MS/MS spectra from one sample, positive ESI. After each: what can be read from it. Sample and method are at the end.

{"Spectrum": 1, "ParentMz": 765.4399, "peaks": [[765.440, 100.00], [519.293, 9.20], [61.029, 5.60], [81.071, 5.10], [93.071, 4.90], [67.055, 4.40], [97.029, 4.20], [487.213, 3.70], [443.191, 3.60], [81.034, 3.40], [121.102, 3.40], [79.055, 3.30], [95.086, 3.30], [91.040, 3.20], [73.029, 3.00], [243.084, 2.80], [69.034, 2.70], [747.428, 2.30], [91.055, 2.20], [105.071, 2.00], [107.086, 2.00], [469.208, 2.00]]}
Likely formula C39H66O13 ([M+Na]+, ion C39H66NaO13+). Confidence 0.81. Energy setting: 27.5.
Peaks:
- 765.440: precursor
- 519.293: C27H44NaO8+
- 469.208: C23H33O10+
- 443.191: C19H32NaO10+
- 243.084: C9H16NaO6+
- 121.102: C9H13+
- 107.086: C8H11+
- 105.071: C8H9+
- 97.029: C5H5O2+
- 95.086: C7H11+
- 93.071: C7H9+
- 91.055: C7H7+
- 91.040: C3H7O3+
- 81.071: C6H9+
- 81.034: C5H5O+
- 79.055: C6H7+
- 73.029: C3H5O2+
- 69.034: C4H5O+
- 67.055: C5H7+
- 61.029: C2H5O2+

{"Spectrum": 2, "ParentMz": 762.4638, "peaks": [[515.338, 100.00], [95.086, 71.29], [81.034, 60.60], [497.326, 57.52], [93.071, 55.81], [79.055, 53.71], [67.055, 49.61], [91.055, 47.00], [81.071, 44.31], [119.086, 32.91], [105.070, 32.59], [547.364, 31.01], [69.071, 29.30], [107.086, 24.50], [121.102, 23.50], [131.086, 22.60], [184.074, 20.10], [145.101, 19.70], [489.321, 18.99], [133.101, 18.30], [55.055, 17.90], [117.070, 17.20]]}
By mass alone: 145.101 C11H13+, 133.101 C10H13+, 131.086 C10H11+, 121.102 C9H13+, 119.086 C9H11+, 117.070 C9H9+, 107.086 C8H11+, 105.070 C8H9+, 95.086 C7H11+, 93.071 C7H9+, 91.055 C7H7+, 81.071 C6H9+, 81.034 C5H5O+, 79.055 C6H7+. Commonly read as 91.055 (benzyl or tropylium), though other structures fit. Formula: undetermined. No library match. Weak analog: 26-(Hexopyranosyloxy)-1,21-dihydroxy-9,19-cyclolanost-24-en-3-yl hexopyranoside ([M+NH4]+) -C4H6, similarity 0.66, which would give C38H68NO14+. Energy setting: 27.5.

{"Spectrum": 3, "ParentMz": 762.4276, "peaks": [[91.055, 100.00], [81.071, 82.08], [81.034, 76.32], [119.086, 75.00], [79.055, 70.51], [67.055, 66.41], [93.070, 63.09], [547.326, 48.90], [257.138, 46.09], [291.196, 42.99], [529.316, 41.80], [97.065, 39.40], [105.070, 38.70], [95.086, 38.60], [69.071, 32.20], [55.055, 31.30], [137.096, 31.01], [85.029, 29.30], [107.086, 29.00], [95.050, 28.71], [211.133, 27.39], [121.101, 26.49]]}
By mass alone: 137.096 C9H13O+, 121.101 C9H13+, 119.086 C9H11+, 107.086 C8H11+, 105.070 C8H9+, 97.065 C6H9O+, 95.086 C7H11+, 95.050 C6H7O+, 93.070 C7H9+, 91.055 C7H7+, 85.029 C4H5O2+, 81.071 C6H9+, 81.034 C5H5O+, 79.055 C6H7+. Commonly read as 91.055 (benzyl or tropylium), though other structures fit. Formula: undetermined. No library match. Energy setting: 27.5.

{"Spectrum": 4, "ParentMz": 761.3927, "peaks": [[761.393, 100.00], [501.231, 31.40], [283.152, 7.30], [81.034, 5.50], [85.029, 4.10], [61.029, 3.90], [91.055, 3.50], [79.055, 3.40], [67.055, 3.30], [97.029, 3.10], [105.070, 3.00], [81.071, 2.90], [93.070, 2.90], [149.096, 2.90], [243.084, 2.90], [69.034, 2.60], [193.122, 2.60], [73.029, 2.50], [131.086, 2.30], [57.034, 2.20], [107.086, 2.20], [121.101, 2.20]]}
Likely formula C35H62O16 ([M+Na]+, ion C35H62NaO16+). Confidence 0.75. Energy setting: 27.5.
Peaks:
- 761.393: precursor
- 501.231: C22H38NaO11+
- 283.152: C13H24NaO5+
- 243.084: C9H16NaO6+
- 193.122: C12H17O2+
- 149.096: C10H13O+
- 131.086: C10H11+
- 121.101: C9H13+
- 107.086: C8H11+
- 105.070: C8H9+
- 97.029: C5H5O2+
- 93.070: C7H9+
- 91.055: C7H7+
- 85.029: C4H5O2+
- 81.071: C6H9+
- 81.034: C5H5O+
- 79.055: C6H7+
- 73.029: C3H5O2+
- 69.034: C4H5O+
- 67.055: C5H7+
- 61.029: C2H5O2+
- 57.034: C3H5O+

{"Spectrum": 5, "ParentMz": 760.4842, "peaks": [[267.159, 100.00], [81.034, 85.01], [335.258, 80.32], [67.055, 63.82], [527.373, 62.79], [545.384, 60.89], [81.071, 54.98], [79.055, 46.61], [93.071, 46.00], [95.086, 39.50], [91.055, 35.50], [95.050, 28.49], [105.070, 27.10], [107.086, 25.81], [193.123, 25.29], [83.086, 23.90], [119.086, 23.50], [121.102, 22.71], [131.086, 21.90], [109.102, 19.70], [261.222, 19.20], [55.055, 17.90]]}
By mass alone: 131.086 C10H11+, 121.102 C9H13+, 119.086 C9H11+, 109.102 C8H13+, 107.086 C8H11+, 105.070 C8H9+, 95.086 C7H11+, 95.050 C6H7O+, 93.071 C7H9+, 91.055 C7H7+, 83.086 C6H11+, 81.071 C6H9+, 81.034 C5H5O+. Commonly read as 91.055 (benzyl or tropylium), though other structures fit. Formula: undetermined. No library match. Energy setting: 27.5.

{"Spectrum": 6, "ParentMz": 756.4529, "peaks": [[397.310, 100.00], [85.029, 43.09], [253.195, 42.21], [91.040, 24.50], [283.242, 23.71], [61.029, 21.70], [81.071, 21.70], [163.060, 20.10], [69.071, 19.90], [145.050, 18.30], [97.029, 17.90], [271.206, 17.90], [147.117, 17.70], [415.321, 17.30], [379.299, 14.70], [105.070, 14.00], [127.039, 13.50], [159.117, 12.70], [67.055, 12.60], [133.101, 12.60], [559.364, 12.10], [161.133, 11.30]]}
Tentatively Melongoside F, CC1CCC2(OC1)OC1CC3C4CC=C5CC(OC6OC(CO)C(O)C(O)C6OC6OC(CO)C(O)C(O)C6O)CCC5(C)C4CCC3(C)C1C2C or a related isomer (C39H62O13, [M+NH4]+). Confidence 0.51. Energy setting: 27.5.
Peaks:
- 559.364: C33H51O7+
- 415.321: C27H43O3+
- 397.310: C27H41O2+
- 283.242: C21H31+
- 271.206: C19H27O+
- 253.195: C19H25+
- 163.060: C6H11O5+
- 161.133: C12H17+
- 159.117: C12H15+
- 147.117: C11H15+
- 145.050: C6H9O4+
- 133.101: C10H13+
- 127.039: C6H7O3+
- 105.070: C8H9+
- 97.029: C5H5O2+
- 91.040: C3H7O3+
- 85.029: C4H5O2+
- 81.071: C6H9+
- 69.071: C5H9+
- 67.055: C5H7+
- 61.029: C2H5O2+
Candidates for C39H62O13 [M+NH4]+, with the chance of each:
- Funkioside C, CC1CCC2(OC1)OC1CC3C4CC=C5CC(OC6OC(CO)C(OC7OC(CO)C(O)C(O)C7O)C(O)C6O)CCC5(C)C4CCC3(C)C1C2C 6%
- Melongoside F, CC1CCC2(OC1)OC1CC3C4CC=C5CC(OC6OC(CO)C(O)C(O)C6OC6OC(CO)C(O)C(O)C6O)CCC5(C)C4CCC3(C)C1C2C 6%
- CC1CCC2(OC1)OC1CC3C4CC=C5CC(OC6OC(CO)C(O)C(OC7OC(CO)C(O)C(O)C7O)C6O)CCC5(C)C4CCC3(C)C1C2C 3%
- not listed 85%

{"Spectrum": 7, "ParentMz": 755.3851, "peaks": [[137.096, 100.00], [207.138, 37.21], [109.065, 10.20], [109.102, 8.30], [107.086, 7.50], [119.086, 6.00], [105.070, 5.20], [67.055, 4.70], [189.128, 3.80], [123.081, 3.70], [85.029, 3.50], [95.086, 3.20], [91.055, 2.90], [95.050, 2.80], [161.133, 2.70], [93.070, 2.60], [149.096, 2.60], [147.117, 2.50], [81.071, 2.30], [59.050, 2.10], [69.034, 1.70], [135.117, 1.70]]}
Best ion formula, uncertain: C38H59O15+. Confidence 0.78. Energy setting: 27.5.
Peaks:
- 207.138: C13H19O2+
- 137.096: C9H13O+
- 119.086: C9H11+
- 109.102: C8H13+
- 109.065: C7H9O+
- 107.086: C8H11+
- 105.070: C8H9+
- 67.055: C5H7+

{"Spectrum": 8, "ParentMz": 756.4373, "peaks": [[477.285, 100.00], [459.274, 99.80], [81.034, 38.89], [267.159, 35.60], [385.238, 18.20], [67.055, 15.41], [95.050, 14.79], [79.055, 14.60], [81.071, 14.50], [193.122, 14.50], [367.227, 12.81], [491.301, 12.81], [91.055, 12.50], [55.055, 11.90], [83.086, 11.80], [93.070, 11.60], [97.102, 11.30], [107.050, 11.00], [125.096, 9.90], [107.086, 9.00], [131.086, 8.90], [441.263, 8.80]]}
By mass alone: 131.086 C10H11+, 125.096 C8H13O+, 107.086 C8H11+, 107.050 C7H7O+, 97.102 C7H13+, 95.050 C6H7O+, 93.070 C7H9+, 91.055 C7H7+, 83.086 C6H11+, 81.071 C6H9+, 81.034 C5H5O+, 79.055 C6H7+. Formula: undetermined. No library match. Energy setting: 27.5.

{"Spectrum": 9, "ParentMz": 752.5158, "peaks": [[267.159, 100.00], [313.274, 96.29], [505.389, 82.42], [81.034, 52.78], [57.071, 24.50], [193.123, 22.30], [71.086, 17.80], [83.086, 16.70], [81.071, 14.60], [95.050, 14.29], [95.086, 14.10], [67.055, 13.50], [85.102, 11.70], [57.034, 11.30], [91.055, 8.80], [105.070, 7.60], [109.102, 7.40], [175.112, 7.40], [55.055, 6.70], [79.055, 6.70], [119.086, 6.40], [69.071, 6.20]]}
By mass alone: 119.086 C9H11+, 109.102 C8H13+, 105.070 C8H9+, 95.086 C7H11+, 95.050 C6H7O+, 91.055 C7H7+, 85.102 C6H13+, 83.086 C6H11+, 81.071 C6H9+, 81.034 C5H5O+. Formula: undetermined. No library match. Energy setting: 27.5.

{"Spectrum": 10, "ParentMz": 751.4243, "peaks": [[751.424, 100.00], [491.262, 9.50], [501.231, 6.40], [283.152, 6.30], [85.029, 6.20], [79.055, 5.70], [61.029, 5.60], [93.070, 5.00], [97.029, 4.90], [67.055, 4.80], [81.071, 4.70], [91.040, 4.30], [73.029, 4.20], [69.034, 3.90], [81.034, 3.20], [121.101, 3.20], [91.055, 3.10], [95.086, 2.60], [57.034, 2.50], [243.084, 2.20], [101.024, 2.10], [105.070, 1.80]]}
By mass alone: 121.101 C9H13+, 105.070 C8H9+, 101.024 C4H5O3+, 97.029 C5H5O2+, 95.086 C7H11+, 93.070 C7H9+, 91.055 C7H7+, 91.040 C3H7O3+, 85.029 C4H5O2+, 81.071 C6H9+, 81.034 C5H5O+, 73.029 C3H5O2+. Commonly read as 91.055 (benzyl or tropylium), though other structures fit. Ranked ion formulas (unconfirmed): C38H64NaO13+ (score 0.23, explains 75%). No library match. Energy setting: 27.5.

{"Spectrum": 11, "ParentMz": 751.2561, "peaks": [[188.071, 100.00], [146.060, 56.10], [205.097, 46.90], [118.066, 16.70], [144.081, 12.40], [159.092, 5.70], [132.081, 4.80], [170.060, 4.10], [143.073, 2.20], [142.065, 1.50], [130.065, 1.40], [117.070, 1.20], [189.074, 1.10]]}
Ranked ion formulas (unconfirmed): C34H43N2O17+ (score 0.59, explains 98%). Under C34H43N2O17+: peaks explained: 205.097 C11H13N2O2+, 188.071 C11H10NO2+, 170.060 C11H8NO+, 159.092 C10H11N2+, 146.060 C9H8NO+, 144.081 C10H10N+, 132.081 C9H10N+, 118.066 C8H8N+. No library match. Energy setting: 27.5.

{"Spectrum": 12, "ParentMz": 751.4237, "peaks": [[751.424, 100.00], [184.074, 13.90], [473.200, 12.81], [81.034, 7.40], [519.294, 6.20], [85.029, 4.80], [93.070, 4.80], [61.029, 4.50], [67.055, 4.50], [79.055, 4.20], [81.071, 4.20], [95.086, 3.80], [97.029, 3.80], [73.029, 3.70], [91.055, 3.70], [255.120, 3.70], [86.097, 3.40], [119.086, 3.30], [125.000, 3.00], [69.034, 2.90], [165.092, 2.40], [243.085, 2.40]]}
By mass alone: 165.092 C10H13O2+, 119.086 C9H11+, 97.029 C5H5O2+, 95.086 C7H11+, 93.070 C7H9+, 91.055 C7H7+, 85.029 C4H5O2+, 81.071 C6H9+, 81.034 C5H5O+, 79.055 C6H7+. Commonly read as 91.055 (benzyl or tropylium), though other structures fit. Formula: undetermined. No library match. Energy setting: 27.5.

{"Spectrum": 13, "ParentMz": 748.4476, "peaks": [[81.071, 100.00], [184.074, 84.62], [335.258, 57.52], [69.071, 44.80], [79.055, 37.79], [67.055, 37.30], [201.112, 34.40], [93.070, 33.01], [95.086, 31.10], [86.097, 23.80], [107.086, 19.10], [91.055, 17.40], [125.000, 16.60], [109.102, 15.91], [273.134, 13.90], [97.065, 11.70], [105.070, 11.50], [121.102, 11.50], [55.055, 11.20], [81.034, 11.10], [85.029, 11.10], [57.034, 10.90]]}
By mass alone: 121.102 C9H13+, 109.102 C8H13+, 107.086 C8H11+, 105.070 C8H9+, 97.065 C6H9O+, 95.086 C7H11+, 93.070 C7H9+, 91.055 C7H7+, 86.097 C5H12N+, 85.029 C4H5O2+, 81.071 C6H9+, 79.055 C6H7+. Commonly read as 91.055 (benzyl or tropylium), though other structures fit. Formula: undetermined. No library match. Energy setting: 27.5.

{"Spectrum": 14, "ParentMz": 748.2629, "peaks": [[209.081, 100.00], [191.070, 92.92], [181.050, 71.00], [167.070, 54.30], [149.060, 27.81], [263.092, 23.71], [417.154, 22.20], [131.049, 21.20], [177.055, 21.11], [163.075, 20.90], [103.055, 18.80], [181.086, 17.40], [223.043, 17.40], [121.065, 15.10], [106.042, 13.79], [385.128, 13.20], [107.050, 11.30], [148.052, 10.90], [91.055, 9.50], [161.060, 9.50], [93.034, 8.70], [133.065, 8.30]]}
By mass alone: 121.065 C8H9O+, 107.050 C7H7O+, 103.055 C8H7+, 93.034 C6H5O+, 91.055 C7H7+. Formula: undetermined. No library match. Energy setting: 27.5.

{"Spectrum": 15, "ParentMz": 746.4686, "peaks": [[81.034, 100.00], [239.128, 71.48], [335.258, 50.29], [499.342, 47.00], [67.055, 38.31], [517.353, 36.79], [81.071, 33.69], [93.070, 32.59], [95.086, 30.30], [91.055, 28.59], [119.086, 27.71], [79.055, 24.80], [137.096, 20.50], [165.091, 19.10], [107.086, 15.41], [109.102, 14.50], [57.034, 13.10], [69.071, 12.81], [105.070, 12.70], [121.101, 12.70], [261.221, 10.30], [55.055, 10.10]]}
By mass alone: 137.096 C9H13O+, 121.101 C9H13+, 119.086 C9H11+, 109.102 C8H13+, 107.086 C8H11+, 105.070 C8H9+, 95.086 C7H11+, 93.070 C7H9+, 91.055 C7H7+, 81.071 C6H9+, 81.034 C5H5O+, 79.055 C6H7+. Commonly read as 91.055 (benzyl or tropylium), though other structures fit. Formula: undetermined. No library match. Energy setting: 27.5.

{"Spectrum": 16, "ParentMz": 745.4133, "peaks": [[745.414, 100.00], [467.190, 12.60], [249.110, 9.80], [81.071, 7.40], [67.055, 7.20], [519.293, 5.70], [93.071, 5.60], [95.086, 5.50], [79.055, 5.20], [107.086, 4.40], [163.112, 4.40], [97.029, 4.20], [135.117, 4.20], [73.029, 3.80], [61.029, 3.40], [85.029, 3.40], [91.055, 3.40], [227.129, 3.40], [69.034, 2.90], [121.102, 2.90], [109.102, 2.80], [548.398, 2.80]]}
Likely formula C39H62O12 ([M+Na]+, ion C39H62NaO12+). Confidence 0.77. Energy setting: 27.5.
Peaks:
- 745.414: precursor
- 519.293: C27H44NaO8+
- 467.190: C21H32NaO10+
- 249.110: C12H18NaO4+
- 227.129: C12H19O4+
- 163.112: C11H15O+
- 135.117: C10H15+
- 121.102: C9H13+
- 109.102: C8H13+
- 107.086: C8H11+
- 97.029: C5H5O2+
- 95.086: C7H11+
- 93.071: C7H9+
- 91.055: C7H7+
- 85.029: C4H5O2+
- 81.071: C6H9+
- 79.055: C6H7+
- 73.029: C3H5O2+
- 69.034: C4H5O+
- 67.055: C5H7+
- 61.029: C2H5O2+

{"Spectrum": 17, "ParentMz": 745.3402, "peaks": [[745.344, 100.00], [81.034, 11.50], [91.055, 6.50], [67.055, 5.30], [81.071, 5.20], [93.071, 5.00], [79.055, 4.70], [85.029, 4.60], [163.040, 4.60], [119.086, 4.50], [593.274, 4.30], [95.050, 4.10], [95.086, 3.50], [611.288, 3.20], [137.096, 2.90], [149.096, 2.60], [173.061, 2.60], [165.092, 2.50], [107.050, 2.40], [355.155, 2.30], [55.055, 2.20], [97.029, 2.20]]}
By mass alone: 165.092 C10H13O2+, 149.096 C10H13O+, 137.096 C9H13O+, 119.086 C9H11+, 107.050 C7H7O+, 97.029 C5H5O2+, 95.086 C7H11+, 95.050 C6H7O+, 93.071 C7H9+, 91.055 C7H7+, 85.029 C4H5O2+, 81.071 C6H9+. Commonly read as 91.055 (benzyl or tropylium), though other structures fit. Formula: undetermined. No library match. Energy setting: 27.5.

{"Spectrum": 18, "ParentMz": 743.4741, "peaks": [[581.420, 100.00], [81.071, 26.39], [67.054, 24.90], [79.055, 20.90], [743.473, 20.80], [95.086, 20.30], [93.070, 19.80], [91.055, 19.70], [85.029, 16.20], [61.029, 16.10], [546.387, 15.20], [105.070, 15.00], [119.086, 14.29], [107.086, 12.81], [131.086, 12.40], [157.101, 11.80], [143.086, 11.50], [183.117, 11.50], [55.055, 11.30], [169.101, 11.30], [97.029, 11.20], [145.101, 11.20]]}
Ranked ion formulas (unconfirmed): C43H67O10+ (score 0.54, explains 100%). Top candidate: [M+H]+ of C43H66O10. Under C43H67O10+: peaks explained: 581.420 C37H57O5+, 183.117 C14H15+, 169.101 C13H13+, 157.101 C12H13+, 145.101 C11H13+, 143.086 C11H11+, 131.086 C10H11+, 119.086 C9H11+, 107.086 C8H11+, 105.070 C8H9+, 97.029 C5H5O2+, 95.086 C7H11+, 93.070 C7H9+, 91.055 C7H7+, 85.029 C4H5O2+, 81.071 C6H9+, 79.055 C6H7+, 67.054 C5H7+, 61.029 C2H5O2+, 55.055 C4H7+. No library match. Energy setting: 27.5.

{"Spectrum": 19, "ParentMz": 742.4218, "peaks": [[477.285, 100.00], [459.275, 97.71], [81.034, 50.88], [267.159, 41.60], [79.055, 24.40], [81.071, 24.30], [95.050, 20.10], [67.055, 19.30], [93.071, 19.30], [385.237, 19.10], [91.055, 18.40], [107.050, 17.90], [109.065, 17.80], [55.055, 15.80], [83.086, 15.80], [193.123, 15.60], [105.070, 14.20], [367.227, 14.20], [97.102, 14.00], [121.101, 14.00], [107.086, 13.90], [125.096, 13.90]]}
By mass alone: 125.096 C8H13O+, 121.101 C9H13+, 109.065 C7H9O+, 107.086 C8H11+, 107.050 C7H7O+, 105.070 C8H9+, 97.102 C7H13+, 95.050 C6H7O+, 93.071 C7H9+, 91.055 C7H7+, 83.086 C6H11+, 81.071 C6H9+, 81.034 C5H5O+. Commonly read as 91.055 (benzyl or tropylium), though other structures fit. Formula: undetermined. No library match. Energy setting: 27.5.

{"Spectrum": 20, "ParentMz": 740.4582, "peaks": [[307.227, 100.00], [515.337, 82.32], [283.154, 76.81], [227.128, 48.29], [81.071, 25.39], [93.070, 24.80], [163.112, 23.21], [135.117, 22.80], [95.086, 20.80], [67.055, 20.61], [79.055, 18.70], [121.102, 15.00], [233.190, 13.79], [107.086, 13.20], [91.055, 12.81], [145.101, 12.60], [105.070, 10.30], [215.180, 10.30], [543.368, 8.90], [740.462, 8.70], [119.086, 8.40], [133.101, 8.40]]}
Best ion formula, uncertain: C39H66NO12+. Confidence 0.64. Energy setting: 27.5.
Peaks:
- 740.462: precursor
- 543.368: C33H51O6+
- 515.337: C31H47O6+
- 307.227: C19H31O3+
- 283.154: C15H23O5+
- 233.190: C16H25O+
- 227.128: C12H19O4+
- 215.180: C16H23+
- 163.112: C11H15O+
- 145.101: C11H13+
- 135.117: C10H15+
- 133.101: C10H13+
- 121.102: C9H13+
- 119.086: C9H11+
- 107.086: C8H11+
- 105.070: C8H9+
- 95.086: C7H11+
- 93.070: C7H9+
- 91.055: C7H7+
- 81.071: C6H9+
- 79.055: C6H7+
- 67.055: C5H7+

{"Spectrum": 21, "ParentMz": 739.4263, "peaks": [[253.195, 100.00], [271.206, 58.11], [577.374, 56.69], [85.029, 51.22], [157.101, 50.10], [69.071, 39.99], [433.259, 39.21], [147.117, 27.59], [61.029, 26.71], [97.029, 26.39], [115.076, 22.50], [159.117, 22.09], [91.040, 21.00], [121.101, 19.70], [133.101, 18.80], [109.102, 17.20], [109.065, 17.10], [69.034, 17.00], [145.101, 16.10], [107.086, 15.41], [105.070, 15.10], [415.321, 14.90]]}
Tentatively Funkioside C, CC1CCC2(OC1)OC1CC3C4CC=C5CC(OC6OC(CO)C(OC7OC(CO)C(O)C(O)C7O)C(O)C6O)CCC5(C)C4CCC3(C)C1C2C or a related isomer (C39H62O13, [M+H]+). Confidence 0.52. Energy setting: 27.5.
Peaks:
- 577.374: C33H53O8+
- 433.259: C25H37O6+
- 415.321: C27H43O3+
- 271.206: C19H27O+
- 253.195: C19H25+
- 159.117: C12H15+
- 157.101: C12H13+
- 147.117: C11H15+
- 145.101: C11H13+
- 133.101: C10H13+
- 121.101: C9H13+
- 115.076: C6H11O2+
- 109.102: C8H13+
- 109.065: C7H9O+
- 107.086: C8H11+
- 105.070: C8H9+
- 97.029: C5H5O2+
- 91.040: C3H7O3+
- 85.029: C4H5O2+
- 69.071: C5H9+
- 69.034: C4H5O+
- 61.029: C2H5O2+
Candidates, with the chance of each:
- Melongoside F, CC1CCC2(OC1)OC1CC3C4CC=C5CC(OC6OC(CO)C(O)C(O)C6OC6OC(CO)C(O)C(O)C6O)CCC5(C)C4CCC3(C)C1C2C as [M+H]+ 10%
- Funkioside C, CC1CCC2(OC1)OC1CC3C4CC=C5CC(OC6OC(CO)C(OC7OC(CO)C(O)C(O)C7O)C(O)C6O)CCC5(C)C4CCC3(C)C1C2C as [M+H]+ 5%
- CC(CCC1(O)OC2CC3C4CC=C5CC(OC6OC(CO)C(O)C(O)C6O)CCC5(C)C4CCC3(C)C2C1C)COC1OC(CO)C(O)C(O)C1O as [M+H-H2O]+ 5%
- not listed 80%

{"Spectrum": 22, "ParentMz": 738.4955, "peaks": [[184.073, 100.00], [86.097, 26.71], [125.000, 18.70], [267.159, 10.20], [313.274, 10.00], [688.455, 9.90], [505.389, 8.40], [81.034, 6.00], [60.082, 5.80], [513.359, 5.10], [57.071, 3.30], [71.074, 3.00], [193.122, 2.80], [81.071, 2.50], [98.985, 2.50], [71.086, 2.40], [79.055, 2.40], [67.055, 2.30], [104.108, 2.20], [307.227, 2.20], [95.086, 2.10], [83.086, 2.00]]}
By mass alone: 86.097 C5H12N+, 81.034 C5H5O+. Formula: undetermined. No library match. Energy setting: 27.5.

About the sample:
Source given for the study: Solanum nigrum
Mass spectrometer: Q Exactive
Dataset: Reference metabolome of Solanum nigrum, several tissues, redundant spectra removed
